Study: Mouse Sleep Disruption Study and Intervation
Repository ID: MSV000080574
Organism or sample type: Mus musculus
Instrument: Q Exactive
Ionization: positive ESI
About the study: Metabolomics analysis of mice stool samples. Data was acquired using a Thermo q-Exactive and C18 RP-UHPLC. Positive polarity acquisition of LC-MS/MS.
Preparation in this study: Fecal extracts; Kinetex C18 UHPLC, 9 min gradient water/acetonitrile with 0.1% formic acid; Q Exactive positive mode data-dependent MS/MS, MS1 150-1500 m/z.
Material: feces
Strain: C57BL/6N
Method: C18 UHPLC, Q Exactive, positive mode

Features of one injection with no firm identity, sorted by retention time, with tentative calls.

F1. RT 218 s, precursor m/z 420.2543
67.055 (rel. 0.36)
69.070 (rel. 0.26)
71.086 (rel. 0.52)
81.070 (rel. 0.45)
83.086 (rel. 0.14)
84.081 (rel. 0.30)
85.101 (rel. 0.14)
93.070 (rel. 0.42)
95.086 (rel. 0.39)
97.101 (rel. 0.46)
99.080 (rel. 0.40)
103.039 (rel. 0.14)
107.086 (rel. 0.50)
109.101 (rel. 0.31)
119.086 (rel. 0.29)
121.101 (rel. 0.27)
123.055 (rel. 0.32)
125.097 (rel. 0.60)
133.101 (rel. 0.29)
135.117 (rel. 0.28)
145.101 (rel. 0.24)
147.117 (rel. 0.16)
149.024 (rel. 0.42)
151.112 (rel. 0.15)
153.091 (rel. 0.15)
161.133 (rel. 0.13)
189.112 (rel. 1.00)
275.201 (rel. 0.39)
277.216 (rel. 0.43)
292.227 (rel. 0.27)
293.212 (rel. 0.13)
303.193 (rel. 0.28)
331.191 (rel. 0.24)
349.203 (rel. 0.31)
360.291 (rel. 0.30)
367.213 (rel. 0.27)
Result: Small ions: 161.133 C12H17+, 151.112 C10H15O+, 147.117 C11H15+, 145.101 C11H13+, 135.117 C10H15+, 133.101 C10H13+, 125.097 C8H13O+, 123.055 C6H7N2O+, 121.101 C9H13+, 119.086 C9H11+, 109.101 C8H13+, 107.086 C8H11+, 103.039 C4H7O3+, 97.101 C7H13+, 95.086 C7H11+, 93.070 C7H9+, 85.101 C6H13+, 84.081 C5H10N+, 83.086 C6H11+, 81.070 C6H9+, 71.086 C5H11+, 69.070 C5H9+, 67.055 C5H7+. Formula: undetermined. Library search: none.

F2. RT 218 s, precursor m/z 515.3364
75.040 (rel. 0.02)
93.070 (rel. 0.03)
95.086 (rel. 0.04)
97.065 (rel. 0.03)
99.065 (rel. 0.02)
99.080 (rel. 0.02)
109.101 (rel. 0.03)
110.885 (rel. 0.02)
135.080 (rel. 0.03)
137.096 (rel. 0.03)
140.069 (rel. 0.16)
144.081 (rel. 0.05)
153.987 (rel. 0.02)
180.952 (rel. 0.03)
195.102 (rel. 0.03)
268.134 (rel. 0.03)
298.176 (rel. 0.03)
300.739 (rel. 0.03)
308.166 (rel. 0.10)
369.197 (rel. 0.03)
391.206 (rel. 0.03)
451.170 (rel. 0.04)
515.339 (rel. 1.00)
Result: Small ions: 144.081 C10H10N+, 137.096 C9H13O+, 109.101 C8H13+, 95.086 C7H11+, 93.070 C7H9+. Formula: undetermined. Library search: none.

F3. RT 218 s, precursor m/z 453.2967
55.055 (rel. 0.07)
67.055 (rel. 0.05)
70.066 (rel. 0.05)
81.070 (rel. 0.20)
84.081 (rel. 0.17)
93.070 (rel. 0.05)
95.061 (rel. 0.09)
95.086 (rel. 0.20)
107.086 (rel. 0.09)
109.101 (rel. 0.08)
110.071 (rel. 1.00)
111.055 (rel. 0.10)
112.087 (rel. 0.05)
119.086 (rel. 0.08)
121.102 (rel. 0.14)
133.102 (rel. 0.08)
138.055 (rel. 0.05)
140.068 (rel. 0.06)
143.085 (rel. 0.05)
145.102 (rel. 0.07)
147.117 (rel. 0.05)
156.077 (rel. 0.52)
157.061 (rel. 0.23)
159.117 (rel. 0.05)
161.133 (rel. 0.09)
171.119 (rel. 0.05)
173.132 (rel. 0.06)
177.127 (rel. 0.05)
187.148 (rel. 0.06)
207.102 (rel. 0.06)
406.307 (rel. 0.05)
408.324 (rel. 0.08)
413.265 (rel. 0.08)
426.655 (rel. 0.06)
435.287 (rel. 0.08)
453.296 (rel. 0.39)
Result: Tentative composition C24H41N2O6+. A better scan would help confirm this.

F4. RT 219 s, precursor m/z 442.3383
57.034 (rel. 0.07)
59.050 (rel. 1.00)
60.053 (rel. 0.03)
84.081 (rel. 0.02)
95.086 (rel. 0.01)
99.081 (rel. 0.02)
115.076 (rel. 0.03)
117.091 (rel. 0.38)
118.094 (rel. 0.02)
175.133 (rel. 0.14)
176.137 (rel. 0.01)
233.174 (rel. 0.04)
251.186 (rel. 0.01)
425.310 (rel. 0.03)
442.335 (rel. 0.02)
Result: Likely PPG (7), CC(O)COC(C)COC(C)COC(C)COC(C)COC(C)COC(C)CO (C21H44O8, [M+NH4]+). Likely class: Organooxygen compounds. Estimated probability 0.86.
Chance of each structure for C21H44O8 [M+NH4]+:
PPG (7), CC(O)COC(C)COC(C)COC(C)COC(C)COC(C)COC(C)CO, p=86%
CC(O)COCC(C)OCC(C)OCC(C)OCC(C)OCC(C)OCC(C)O, p=3%
not listed, p=11%
Assigned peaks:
57.034 C3H5O+
59.050 C3H7O+
117.091 C6H13O2+
175.133 C9H19O3+
233.174 C12H25O4+
442.335 C21H48NO8+ precursor

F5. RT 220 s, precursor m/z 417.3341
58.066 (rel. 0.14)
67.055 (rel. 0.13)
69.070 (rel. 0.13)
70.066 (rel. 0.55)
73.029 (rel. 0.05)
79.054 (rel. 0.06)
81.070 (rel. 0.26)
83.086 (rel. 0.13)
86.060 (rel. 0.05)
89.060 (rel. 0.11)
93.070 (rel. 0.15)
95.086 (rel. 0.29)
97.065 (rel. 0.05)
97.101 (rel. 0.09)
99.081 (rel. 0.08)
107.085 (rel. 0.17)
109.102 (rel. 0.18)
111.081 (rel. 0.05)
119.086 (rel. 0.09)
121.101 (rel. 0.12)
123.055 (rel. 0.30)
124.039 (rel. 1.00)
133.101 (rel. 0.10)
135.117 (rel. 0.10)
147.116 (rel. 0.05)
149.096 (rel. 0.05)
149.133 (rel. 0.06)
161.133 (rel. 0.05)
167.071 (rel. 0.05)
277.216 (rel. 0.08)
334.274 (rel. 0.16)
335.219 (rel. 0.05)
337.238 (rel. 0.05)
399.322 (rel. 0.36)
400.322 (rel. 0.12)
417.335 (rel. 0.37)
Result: Small ions: 161.133 C12H17+, 149.133 C11H17+, 147.116 C11H15+, 135.117 C10H15+, 133.101 C10H13+, 124.039 C6H6NO2+, 121.101 C9H13+, 119.086 C9H11+, 109.102 C8H13+, 107.085 C8H11+, 99.081 C6H11O+, 97.101 C7H13+, 95.086 C7H11+, 93.070 C7H9+, 89.060 C4H9O2+, 86.060 C4H8NO+, 83.086 C6H11+, 81.070 C6H9+, 79.054 C6H7+, 70.066 C4H8N+, 69.070 C5H9+, 67.055 C5H7+, 58.066 C3H8N+. Formula: undetermined. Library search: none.

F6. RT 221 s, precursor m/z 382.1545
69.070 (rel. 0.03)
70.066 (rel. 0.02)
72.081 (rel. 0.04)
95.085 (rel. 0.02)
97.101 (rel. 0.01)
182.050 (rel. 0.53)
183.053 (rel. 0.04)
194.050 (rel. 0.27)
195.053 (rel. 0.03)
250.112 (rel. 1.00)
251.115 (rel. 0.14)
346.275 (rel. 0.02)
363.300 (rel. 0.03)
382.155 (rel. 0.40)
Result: Likely CSc1nc(NCC=C(C)C)c2ncn(C3OC(CO)C(O)C3O)c2n1 (C16H23N5O4S, [M+H]+). Estimated probability 0.75.
Chance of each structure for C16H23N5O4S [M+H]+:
CSc1nc(NCC=C(C)C)c2ncn(C3OC(CO)C(O)C3O)c2n1, p=75%
not listed, p=25%
Assigned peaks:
182.050 C6H8N5S+
194.050 C7H8N5S+ (loss of C9H16O4)
250.112 C11H16N5S+ (loss of C5H8O4)
382.155 C16H24N5O4S+ precursor

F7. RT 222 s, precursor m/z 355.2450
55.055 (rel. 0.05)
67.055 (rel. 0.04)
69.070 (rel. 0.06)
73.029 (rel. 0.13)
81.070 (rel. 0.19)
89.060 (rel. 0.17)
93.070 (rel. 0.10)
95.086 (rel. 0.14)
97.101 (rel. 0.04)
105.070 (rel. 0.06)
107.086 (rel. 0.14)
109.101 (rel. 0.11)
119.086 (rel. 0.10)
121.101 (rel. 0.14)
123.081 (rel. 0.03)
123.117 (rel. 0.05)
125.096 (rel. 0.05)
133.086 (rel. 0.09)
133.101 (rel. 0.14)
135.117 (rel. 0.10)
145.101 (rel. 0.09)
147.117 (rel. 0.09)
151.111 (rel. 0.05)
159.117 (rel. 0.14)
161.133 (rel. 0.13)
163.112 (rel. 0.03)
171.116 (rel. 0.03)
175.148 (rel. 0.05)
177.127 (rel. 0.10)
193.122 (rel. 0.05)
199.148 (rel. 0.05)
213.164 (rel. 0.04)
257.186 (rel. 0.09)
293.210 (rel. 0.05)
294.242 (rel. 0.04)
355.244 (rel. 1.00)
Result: Small ions: 161.133 C12H17+, 159.117 C12H15+, 147.117 C11H15+, 145.101 C11H13+, 135.117 C10H15+, 133.101 C10H13+, 125.096 C8H13O+, 123.117 C9H15+, 123.081 C8H11O+, 121.101 C9H13+, 119.086 C9H11+, 109.101 C8H13+, 107.086 C8H11+, 105.070 C8H9+, 97.101 C7H13+, 95.086 C7H11+, 93.070 C7H9+, 89.060 C4H9O2+, 81.070 C6H9+, 73.029 C3H5O2+, 69.070 C5H9+, 67.055 C5H7+, 55.055 C4H7+. Formula: undetermined. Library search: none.

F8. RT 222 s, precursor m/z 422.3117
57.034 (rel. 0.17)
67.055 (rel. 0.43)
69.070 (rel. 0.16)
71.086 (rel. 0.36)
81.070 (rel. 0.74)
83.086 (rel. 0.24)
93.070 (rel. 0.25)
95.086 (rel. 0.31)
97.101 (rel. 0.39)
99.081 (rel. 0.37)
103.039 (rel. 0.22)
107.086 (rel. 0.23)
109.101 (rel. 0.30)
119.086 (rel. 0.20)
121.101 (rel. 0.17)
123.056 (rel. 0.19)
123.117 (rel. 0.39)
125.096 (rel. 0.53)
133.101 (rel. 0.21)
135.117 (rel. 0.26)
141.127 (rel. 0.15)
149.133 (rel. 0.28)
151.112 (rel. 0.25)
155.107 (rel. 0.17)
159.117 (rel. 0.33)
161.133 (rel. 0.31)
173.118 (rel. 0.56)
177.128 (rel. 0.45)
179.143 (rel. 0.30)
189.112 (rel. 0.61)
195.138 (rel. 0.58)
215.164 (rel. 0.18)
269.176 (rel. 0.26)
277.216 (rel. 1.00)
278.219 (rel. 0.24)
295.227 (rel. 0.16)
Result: Likely the lipid MG 18:1;O3 (C21H40O7, [M+NH4]+). Estimated probability 0.84.
Assigned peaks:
57.034 C3H5O+
67.055 C5H7+
69.070 C5H9+
71.086 C5H11+
81.070 C6H9+
83.086 C6H11+
93.070 C7H9+
95.086 C7H11+
97.101 C7H13+
99.081 C6H11O+
103.039 C4H7O3+
107.086 C8H11+
109.101 C8H13+
119.086 C9H11+
121.101 C9H13+
123.117 C9H15+
125.096 C8H13O+
133.101 C10H13+
135.117 C10H15+
141.127 C9H17O+
149.133 C11H17+
151.112 C10H15O+
155.107 C9H15O2+
159.117 C12H15+
161.133 C12H17+
173.118 C9H17O3+
177.128 C12H17O+
179.143 C12H19O+
189.112 C9H17O4+
195.138 C12H19O2+
215.164 C12H23O3+
277.216 C18H29O2+ (loss of C3H15NO5)
295.227 C18H31O3+ (loss of C3H13NO4)

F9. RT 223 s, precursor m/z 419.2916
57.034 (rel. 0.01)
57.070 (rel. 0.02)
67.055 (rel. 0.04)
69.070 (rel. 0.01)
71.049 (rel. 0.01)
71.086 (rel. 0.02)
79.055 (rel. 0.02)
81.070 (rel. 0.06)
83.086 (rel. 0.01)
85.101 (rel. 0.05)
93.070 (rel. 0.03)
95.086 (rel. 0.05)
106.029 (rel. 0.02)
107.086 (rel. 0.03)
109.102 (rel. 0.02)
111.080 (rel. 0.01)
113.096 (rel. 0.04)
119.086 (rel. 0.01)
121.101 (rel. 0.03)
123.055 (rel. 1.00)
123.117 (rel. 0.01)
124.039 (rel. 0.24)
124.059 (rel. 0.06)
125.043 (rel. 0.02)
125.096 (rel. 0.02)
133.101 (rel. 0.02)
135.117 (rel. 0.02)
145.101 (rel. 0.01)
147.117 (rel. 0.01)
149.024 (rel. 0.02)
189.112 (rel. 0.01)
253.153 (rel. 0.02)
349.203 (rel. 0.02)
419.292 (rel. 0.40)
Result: Tentative composition C27H40NaO2+. Another ion of the same compound would help confirm this. Much of the strong signal is not assigned to this ion.

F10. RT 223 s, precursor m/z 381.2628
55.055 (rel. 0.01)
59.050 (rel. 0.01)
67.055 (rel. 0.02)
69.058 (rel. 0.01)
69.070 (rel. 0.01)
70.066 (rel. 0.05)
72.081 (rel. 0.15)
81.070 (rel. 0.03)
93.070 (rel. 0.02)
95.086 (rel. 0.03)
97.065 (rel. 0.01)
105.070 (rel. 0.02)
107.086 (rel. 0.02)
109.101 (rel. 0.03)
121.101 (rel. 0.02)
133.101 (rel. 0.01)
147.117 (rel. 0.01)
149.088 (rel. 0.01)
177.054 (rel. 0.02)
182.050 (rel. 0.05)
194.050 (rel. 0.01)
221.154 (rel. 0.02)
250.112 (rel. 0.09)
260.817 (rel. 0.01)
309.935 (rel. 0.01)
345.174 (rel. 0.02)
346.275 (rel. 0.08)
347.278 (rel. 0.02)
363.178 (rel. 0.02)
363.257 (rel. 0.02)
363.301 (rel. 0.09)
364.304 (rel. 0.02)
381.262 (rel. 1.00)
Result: Small ions: 147.117 C11H15+, 133.101 C10H13+, 121.101 C9H13+, 109.101 C8H13+, 107.086 C8H11+, 105.070 C8H9+, 97.065 C6H9O+, 95.086 C7H11+, 93.070 C7H9+, 81.070 C6H9+, 72.081 C4H10N+, 70.066 C4H8N+, 69.070 C5H9+, 67.055 C5H7+, 59.050 C3H7O+, 55.055 C4H7+. Formula: undetermined. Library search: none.

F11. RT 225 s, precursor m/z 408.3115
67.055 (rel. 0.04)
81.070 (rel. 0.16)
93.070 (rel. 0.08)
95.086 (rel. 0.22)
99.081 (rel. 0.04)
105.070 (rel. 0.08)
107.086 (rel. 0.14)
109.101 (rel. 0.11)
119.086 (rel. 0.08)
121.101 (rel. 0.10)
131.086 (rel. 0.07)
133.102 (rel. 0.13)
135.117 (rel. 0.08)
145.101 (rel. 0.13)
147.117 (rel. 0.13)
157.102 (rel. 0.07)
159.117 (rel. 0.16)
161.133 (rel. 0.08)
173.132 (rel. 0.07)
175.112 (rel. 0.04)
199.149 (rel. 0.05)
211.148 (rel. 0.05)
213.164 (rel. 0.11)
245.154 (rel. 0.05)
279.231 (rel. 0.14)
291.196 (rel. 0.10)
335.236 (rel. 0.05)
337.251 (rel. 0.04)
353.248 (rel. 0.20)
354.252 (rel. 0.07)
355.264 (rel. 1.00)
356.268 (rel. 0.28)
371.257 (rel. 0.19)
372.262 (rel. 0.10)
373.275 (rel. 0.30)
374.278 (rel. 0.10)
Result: C24H42NO4+; most likely C24H38O4 as [M+NH4]+. No structure assigned. Likely class: Steroids and steroid derivatives. Estimated probability 0.92.
Chance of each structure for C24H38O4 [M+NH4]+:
Apocholic acid, CC(CCC(=O)O)C1CCC2=C3CCC4CC(O)CCC4(C)C3CC(O)C21C, p=30%
7alpha-hydroxy-3-oxo-5beta-cholan-24-oate, CC(CCC(=O)O)C1CCC2C3C(O)CC4CC(=O)CCC4(C)C3CCC12C, p=24%
CC(CCC(=O)O)C1CCC2C3CC(=O)C4CC(O)CCC4(C)C3CCC12C, p=9%
3beta-Hydroxy-11-oxo-5beta-cholan-24-oic Acid, CC(CCC(=O)O)C1CCC2C3CCC4CC(O)CCC4(C)C3C(=O)CC12C, p=3%
not listed, p=34%
Assigned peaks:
67.055 C5H7+
81.070 C6H9+
93.070 C7H9+
95.086 C7H11+
99.081 C6H11O+
105.070 C8H9+
107.086 C8H11+
109.101 C8H13+
119.086 C9H11+
121.101 C9H13+
131.086 C10H11+
133.102 C10H13+
135.117 C10H15+
145.101 C11H13+
147.117 C11H15+
157.102 C12H13+
159.117 C12H15+
161.133 C12H17+
173.132 C13H17+
175.112 C12H15O+
199.149 C15H19+
211.148 C16H19+ (loss of C8H23NO4)
213.164 C16H21+ (loss of C8H21NO4)
279.231 C18H31O2+ (loss of C6H11NO2)
291.196 C18H27O3+ (loss of C6H15NO)
355.264 C24H35O2+ (loss of 2 H2O + NH3)
373.275 C24H37O3+ (loss of H2O + NH3)

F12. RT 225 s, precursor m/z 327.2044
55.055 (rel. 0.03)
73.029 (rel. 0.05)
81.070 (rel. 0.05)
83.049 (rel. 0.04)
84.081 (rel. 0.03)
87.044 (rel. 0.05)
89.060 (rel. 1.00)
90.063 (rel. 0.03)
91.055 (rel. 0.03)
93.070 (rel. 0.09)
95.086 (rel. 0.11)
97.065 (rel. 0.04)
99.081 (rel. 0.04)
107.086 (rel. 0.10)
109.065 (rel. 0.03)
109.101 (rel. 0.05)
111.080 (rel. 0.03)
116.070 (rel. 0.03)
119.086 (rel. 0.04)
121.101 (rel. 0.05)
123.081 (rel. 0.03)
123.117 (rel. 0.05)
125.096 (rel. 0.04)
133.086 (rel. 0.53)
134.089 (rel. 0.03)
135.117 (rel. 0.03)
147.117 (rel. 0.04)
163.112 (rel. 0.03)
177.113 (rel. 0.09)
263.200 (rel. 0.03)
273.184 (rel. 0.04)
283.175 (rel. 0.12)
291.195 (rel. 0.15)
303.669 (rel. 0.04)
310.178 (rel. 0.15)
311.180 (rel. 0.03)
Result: Neutral losses: NH3 to 310.178. Small ions: 121.101 C9H13+, 107.086 C8H11+, 95.086 C7H11+, 93.070 C7H9+, 89.060 C4H9O2+. Candidate ion formulas, none certain: C15H27N4O4+, score 0.36. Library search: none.

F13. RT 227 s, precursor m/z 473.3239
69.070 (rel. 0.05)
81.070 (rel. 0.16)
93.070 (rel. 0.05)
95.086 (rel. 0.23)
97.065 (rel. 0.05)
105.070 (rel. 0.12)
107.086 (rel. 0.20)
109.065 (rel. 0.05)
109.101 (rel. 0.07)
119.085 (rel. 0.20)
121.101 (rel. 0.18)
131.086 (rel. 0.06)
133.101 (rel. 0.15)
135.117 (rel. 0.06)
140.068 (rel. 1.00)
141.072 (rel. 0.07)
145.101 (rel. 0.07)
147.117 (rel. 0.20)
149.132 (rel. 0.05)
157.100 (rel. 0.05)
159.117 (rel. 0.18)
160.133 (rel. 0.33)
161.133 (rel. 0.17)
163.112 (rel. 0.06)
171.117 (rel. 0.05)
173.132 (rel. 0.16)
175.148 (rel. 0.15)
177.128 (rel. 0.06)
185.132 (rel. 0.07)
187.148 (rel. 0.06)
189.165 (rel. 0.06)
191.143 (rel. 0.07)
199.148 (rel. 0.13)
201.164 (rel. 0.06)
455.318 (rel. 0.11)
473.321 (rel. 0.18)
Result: Tentative composition C29H45O5+. Estimated probability 0.78.
Assigned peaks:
69.070 C5H9+
81.070 C6H9+
93.070 C7H9+
95.086 C7H11+
97.065 C6H9O+
105.070 C8H9+
107.086 C8H11+
109.065 C7H9O+
109.101 C8H13+
119.085 C9H11+
121.101 C9H13+
131.086 C10H11+
133.101 C10H13+
135.117 C10H15+
145.101 C11H13+
147.117 C11H15+
149.132 C11H17+
159.117 C12H15+
161.133 C12H17+
163.112 C11H15O+
171.117 C13H15+
173.132 C13H17+
175.148 C13H19+
177.128 C12H17O+
185.132 C14H17+
187.148 C14H19+
189.165 C14H21+
191.143 C13H19O+
199.148 C15H19+
201.164 C15H21+
455.318 C29H43O4+ (loss of H2O)
473.321 C29H45O5+ precursor

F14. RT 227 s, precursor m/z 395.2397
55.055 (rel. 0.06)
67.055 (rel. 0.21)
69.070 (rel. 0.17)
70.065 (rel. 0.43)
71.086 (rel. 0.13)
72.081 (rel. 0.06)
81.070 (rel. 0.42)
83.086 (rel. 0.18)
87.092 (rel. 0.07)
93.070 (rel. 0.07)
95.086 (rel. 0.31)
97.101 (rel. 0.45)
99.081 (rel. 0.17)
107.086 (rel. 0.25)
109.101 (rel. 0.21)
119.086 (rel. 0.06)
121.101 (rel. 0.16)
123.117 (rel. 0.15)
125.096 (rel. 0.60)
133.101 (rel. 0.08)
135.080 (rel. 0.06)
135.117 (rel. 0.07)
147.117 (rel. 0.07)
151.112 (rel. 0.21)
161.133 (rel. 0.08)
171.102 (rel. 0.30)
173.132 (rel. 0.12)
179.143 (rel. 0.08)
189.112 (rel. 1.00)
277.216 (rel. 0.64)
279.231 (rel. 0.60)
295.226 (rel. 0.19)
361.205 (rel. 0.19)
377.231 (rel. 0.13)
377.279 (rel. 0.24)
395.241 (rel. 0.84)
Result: Small ions: 173.132 C13H17+, 171.102 C9H15O3+, 161.133 C12H17+, 151.112 C10H15O+, 147.117 C11H15+, 135.117 C10H15+, 133.101 C10H13+, 125.096 C8H13O+, 123.117 C9H15+, 121.101 C9H13+, 119.086 C9H11+, 109.101 C8H13+, 107.086 C8H11+, 99.081 C6H11O+, 97.101 C7H13+, 95.086 C7H11+, 93.070 C7H9+, 87.092 C4H11N2+, 83.086 C6H11+, 81.070 C6H9+, 72.081 C4H10N+, 71.086 C5H11+, 70.065 C4H8N+, 69.070 C5H9+, 67.055 C5H7+, 55.055 C4H7+. Candidate ion formulas, none certain: C18H31N6O4+, score 0.19. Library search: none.

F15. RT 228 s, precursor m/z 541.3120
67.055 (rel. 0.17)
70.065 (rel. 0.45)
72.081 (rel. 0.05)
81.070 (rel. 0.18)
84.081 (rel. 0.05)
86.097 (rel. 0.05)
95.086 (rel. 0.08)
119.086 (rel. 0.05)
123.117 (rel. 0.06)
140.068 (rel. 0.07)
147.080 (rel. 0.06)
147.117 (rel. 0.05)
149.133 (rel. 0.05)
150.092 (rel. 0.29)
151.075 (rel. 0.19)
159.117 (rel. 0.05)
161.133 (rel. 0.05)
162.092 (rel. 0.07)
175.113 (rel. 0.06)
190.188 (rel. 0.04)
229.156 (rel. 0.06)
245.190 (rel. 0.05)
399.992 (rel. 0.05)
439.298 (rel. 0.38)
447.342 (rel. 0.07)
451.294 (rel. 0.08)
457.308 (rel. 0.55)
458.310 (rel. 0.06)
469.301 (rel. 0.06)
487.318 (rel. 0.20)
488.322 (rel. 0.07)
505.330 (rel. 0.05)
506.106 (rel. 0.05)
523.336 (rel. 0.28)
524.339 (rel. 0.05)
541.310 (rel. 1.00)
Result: Small ions: 161.133 C12H17+, 159.117 C12H15+, 150.092 C9H12NO+, 149.133 C11H17+, 147.117 C11H15+, 123.117 C9H15+, 119.086 C9H11+, 95.086 C7H11+, 86.097 C5H12N+, 84.081 C5H10N+, 81.070 C6H9+, 72.081 C4H10N+, 70.065 C4H8N+, 67.055 C5H7+. Formula: undetermined. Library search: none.

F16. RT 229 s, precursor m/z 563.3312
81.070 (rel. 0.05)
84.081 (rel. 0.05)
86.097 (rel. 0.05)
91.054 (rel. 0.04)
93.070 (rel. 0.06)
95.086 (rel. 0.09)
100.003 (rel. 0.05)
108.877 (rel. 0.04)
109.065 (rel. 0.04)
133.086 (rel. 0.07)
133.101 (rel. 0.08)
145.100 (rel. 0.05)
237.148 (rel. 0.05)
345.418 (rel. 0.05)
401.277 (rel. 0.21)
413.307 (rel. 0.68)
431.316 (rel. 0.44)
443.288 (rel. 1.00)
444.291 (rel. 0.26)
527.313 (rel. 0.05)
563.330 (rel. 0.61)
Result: Neutral losses: C6H10O5 to 401.277. Small ions: 133.101 C10H13+, 133.086 C6H13O3+, 95.086 C7H11+, 93.070 C7H9+, 86.097 C5H12N+, 84.081 C5H10N+, 81.070 C6H9+. Formula: undetermined. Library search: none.
